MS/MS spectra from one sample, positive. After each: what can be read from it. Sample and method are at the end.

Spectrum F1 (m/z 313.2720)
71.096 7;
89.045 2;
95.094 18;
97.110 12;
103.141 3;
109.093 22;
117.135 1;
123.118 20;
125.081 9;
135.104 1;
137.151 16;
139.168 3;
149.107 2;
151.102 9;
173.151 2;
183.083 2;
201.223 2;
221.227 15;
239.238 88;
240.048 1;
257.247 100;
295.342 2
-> Tentative composition C19H37O3+. RT = 60.7 min

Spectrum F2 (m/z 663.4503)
439.202 13 (C26H32O4P+);
495.264 100 (C30H40O4P+);
551.328 62 (C34H48O4P+);
607.389 16 (C38H56O4P+ loss of C4H8);
663.455 2 (precursor)
-> Likely Tris(2,4-di-tert-butylphenyl)phosphate, CC(C)(C)c1ccc(OP(=O)(Oc2ccc(C(C)(C)C)cc2C(C)(C)C)Oc2ccc(C(C)(C)C)cc2C(C)(C)C)c(C(C)(C)C)c1 (C42H63O4P, [M+H]+). Class: Organic phosphoric acids and derivatives. (p = 0.80). RT = 60.8 min.
Candidates for C42H63O4P [M+H]+, with the chance of each: 0.80 Tris(2,4-di-tert-butylphenyl)phosphate, CC(C)(C)c1ccc(OP(=O)(Oc2ccc(C(C)(C)C)cc2C(C)(C)C)Oc2ccc(C(C)(C)C)cc2C(C)(C)C)c(C(C)(C)C)c1; 0.04 tris(3,5-ditert-butylphenyl) phosphate, CC(C)(C)c1cc(OP(=O)(Oc2cc(C(C)(C)C)cc(C(C)(C)C)c2)Oc2cc(C(C)(C)C)cc(C(C)(C)C)c2)cc(C(C)(C)C)c1; 0.16 other

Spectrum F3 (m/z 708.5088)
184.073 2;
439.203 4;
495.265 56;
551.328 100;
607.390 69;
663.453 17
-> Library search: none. Tentative formulas, best first: C44H71NO4P+ (100% of fragment height). Neutral losses: C2H7N to 663.453. RT = 60.4 min

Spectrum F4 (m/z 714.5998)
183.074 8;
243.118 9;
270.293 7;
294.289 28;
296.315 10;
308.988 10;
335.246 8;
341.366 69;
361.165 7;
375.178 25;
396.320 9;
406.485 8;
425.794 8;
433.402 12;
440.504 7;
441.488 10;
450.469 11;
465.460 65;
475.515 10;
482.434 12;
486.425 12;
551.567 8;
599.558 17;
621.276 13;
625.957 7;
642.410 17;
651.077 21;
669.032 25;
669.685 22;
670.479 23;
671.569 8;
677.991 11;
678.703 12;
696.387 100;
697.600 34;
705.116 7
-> Tentative composition C45H80NO5+. This scan alone may not settle the call. RT = 60.9 min

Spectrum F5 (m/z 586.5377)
95.085 13 (C7H11+);
98.973 7;
123.117 14 (C9H15+);
196.947 10;
239.239 11;
264.268 38 (C18H34N+);
284.182 9;
295.722 9;
313.273 100 (C19H37O3+);
380.998 8;
400.749 9;
480.429 10;
485.514 9;
530.388 8;
551.504 24 (C35H67O4+ loss of H2O + NH3)
-> Ion formula C35H72NO5+; adduct and structure open. This scan alone may not settle the call. (p = 0.98). RT = 60.6 min

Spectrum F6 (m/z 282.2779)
95.085 11 (C7H11+);
97.065 5 (C6H9O+);
97.101 16 (C7H13+);
100.076 7 (C5H10NO+);
107.085 4 (C8H11+);
109.101 8 (C8H13+);
111.080 5 (C7H11O+);
111.117 10 (C8H15+);
114.091 11 (C6H12NO+);
121.101 8 (C9H13+);
123.117 5 (C9H15+);
125.096 5 (C8H13O+);
125.132 4 (C9H17+);
128.107 9 (C7H14NO+);
135.117 12 (C10H15+);
137.132 3 (C10H17+);
139.111 5 (C9H15O+);
142.122 6 (C8H16NO+);
149.132 12 (C11H17+);
151.148 3 (C11H19+);
153.127 3 (C10H17O+);
156.138 4 (C9H18NO+);
163.148 7;
165.163 3 (C12H21+);
167.143 3 (C11H19O+);
170.154 4 (C10H20NO+);
177.163 5;
181.158 2 (C12H21O+);
184.169 4 (C11H22NO+ loss of C7H14);
191.179 4;
198.185 3 (C12H24NO+ loss of C6H12);
212.200 3 (C13H26NO+ loss of C5H10);
226.216 3 (C14H28NO+ loss of C4H8);
247.242 34 (C18H31+ loss of H2O + NH3);
265.252 31 (C18H33O+ loss of NH3);
282.279 100 (precursor)
-> A weak lead: FA 18:1 amide, C18H35NO, [M+H]+. (p = 0.53). RT = 60.4 min

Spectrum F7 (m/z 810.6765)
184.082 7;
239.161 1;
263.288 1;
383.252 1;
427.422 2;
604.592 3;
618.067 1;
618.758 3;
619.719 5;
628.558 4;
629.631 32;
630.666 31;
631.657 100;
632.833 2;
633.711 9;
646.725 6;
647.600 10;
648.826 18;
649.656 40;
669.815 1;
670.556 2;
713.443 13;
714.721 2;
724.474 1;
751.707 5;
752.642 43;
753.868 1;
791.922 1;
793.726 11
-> Tentative composition C48H92NO8+. This scan alone may not settle the call. RT = 60.8 min

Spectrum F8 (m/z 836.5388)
341.362 1;
651.595 11 (C44H77NO2+•);
652.592 100;
653.575 2;
654.683 1;
657.786 1;
696.697 2;
739.698 6;
777.784 6;
778.662 12;
819.539 1
-> Likely the lipid PS 40:6 (C46H78NO10P, [M+H]+). This scan alone may not settle the call. (p = 0.74). RT = 60.6 min

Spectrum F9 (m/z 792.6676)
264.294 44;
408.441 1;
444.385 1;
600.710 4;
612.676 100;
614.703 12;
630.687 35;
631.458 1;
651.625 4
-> Ion formula C48H90NO7+; adduct and structure open. This scan alone may not settle the call. RT = 60.8 min

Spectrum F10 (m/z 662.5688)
297.280 2;
313.222 17;
315.258 6;
389.247 12;
551.312 2;
607.411 11;
617.591 3;
627.565 17;
645.543 100 (C41H73O5+ loss of NH3);
646.403 2
-> Tentative composition C41H76NO5+. (p = 0.71). RT = 60.8 min

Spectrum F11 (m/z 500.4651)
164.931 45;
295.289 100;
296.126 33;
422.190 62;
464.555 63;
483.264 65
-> Ion formula C30H62NO4+; adduct and structure open. This scan alone may not settle the call. RT = 60.4 min

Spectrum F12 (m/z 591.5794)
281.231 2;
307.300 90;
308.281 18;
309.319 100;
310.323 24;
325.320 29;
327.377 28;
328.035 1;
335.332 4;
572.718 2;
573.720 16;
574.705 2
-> Tentative composition C38H75N2O2+. This scan alone may not settle the call. RT = 60.6 min

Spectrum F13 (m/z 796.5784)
95.085 3;
97.101 2;
109.101 2;
111.116 1;
120.966 53;
123.117 2;
145.997 5 (C2H6NNaO3P+);
146.982 1;
164.008 100 (C2H8NNaO4P+);
184.073 7;
264.268 7 (C18H34N+);
265.271 10;
266.274 5;
267.264 1;
293.283 3;
443.253 4;
461.263 2;
469.268 7 (C23H43NaO6P+);
633.580 74;
655.562 80 (C41H76NaO4+);
673.574 3;
753.540 15 (C41H79NaO8P+ loss of C2H5N)
-> Tentative composition C43H84NNaO8P+. Class: Glycerophospholipids. (p = 0.71). RT = 60.8 min

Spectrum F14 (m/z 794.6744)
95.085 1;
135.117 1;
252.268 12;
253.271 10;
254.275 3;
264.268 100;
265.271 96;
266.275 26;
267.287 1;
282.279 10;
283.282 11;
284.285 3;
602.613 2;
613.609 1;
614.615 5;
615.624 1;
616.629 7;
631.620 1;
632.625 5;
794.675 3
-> Ion formula C48H90NO7+; adduct and structure open. The selected precursor is its M+2 isotope peak. RT = 60.9 min

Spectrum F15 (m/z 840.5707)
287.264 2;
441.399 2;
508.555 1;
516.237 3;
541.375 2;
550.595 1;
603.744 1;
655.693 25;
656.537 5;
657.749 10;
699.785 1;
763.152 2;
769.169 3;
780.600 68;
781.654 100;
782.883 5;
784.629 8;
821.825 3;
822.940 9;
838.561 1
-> Tentative composition C46H83NO10P+. This scan alone may not settle the call. RT = 60.5 min

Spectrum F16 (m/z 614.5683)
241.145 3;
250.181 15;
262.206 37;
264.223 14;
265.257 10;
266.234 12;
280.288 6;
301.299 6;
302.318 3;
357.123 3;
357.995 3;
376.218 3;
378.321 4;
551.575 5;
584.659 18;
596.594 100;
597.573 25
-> Tentative composition C37H76NO5+. This scan alone may not settle the call. RT = 60.7 min

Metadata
Organism: Mus musculus
MS platform: LTQ Orbitrap Velos
Sample: treatment: mock (PBS); method: LC-MS/MS lipidomics, positive mode, C18 150 mm; extract: MPLEx chloroform/methanol, lipid phase; material: brain cortex; time: 6 days; strain: C57BL/6J
Project: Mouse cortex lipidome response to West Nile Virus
Keywords: omics, lipidomics, WNV
Repository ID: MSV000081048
